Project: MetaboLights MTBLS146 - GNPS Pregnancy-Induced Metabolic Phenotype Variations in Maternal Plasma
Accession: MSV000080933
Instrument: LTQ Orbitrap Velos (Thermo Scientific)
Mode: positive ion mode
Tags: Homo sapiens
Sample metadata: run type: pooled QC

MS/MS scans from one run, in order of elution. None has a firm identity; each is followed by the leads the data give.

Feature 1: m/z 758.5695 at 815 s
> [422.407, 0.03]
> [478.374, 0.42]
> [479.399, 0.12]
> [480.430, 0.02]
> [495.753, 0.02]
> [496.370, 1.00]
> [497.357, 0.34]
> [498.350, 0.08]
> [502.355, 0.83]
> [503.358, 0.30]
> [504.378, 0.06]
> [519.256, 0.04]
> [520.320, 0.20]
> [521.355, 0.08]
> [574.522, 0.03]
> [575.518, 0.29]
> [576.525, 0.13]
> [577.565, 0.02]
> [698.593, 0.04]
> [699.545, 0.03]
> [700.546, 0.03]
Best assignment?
Tentatively the lipid PC 34:2 (C42H80NO8P, [M+H]+). A better scan would help confirm this. (p = 0.56).
Peaks: 497.357 C25H54O7P+; 502.355 C23H53NO8P+; 504.378 C27H55NO5P+

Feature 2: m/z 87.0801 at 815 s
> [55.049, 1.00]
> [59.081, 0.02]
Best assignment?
Ion formula probably C5H11O+. A better scan would help confirm this. Much of the strong signal is not assigned to this ion.

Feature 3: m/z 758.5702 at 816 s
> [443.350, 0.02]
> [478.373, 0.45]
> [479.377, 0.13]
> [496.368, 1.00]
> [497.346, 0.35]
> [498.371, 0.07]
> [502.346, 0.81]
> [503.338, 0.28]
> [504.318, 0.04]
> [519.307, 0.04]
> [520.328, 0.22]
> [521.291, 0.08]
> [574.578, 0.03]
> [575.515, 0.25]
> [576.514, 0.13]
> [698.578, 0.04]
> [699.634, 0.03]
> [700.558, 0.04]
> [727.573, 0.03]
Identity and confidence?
Ion formula probably C42H81NO8P+. A better scan would help confirm this. (p = 0.61).
Peaks: 502.346 C23H53NO8P+; 519.307 C26H48O8P+

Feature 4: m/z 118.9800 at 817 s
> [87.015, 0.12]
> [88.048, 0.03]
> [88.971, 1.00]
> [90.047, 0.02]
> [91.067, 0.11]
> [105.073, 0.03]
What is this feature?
Reads as inorganic or metal-containing ion. A better scan would help confirm this. (p = 0.78)

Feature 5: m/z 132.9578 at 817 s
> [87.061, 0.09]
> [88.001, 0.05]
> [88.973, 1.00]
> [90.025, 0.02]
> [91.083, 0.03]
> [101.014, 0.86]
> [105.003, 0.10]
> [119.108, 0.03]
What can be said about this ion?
Reads as inorganic or metal-containing ion. A better scan would help confirm this. (p = 0.73)

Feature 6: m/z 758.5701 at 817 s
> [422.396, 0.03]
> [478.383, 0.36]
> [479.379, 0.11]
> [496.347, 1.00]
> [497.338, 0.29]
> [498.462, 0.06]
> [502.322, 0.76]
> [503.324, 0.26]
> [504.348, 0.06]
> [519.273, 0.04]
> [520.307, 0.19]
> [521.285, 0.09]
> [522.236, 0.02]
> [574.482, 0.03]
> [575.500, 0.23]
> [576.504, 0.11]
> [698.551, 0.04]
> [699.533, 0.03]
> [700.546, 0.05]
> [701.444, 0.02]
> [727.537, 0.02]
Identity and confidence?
Ion formula probably C42H81NO8P+. A better scan would help confirm this. Much of the strong signal is not assigned to this ion.

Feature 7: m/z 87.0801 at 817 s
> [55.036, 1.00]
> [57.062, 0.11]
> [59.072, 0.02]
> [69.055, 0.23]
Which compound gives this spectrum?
Ion formula probably C5H11O+. A better scan would help confirm this. Much of the strong signal is not assigned to this ion.

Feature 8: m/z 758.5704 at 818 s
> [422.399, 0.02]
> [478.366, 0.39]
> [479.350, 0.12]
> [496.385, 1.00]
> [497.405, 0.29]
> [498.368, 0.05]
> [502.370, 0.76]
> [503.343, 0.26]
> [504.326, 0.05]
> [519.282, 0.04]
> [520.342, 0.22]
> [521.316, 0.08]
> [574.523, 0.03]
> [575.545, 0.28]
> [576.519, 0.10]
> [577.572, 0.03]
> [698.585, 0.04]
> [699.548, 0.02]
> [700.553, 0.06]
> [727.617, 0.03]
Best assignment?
Ion formula probably C42H81NO8P+. A better scan would help confirm this.
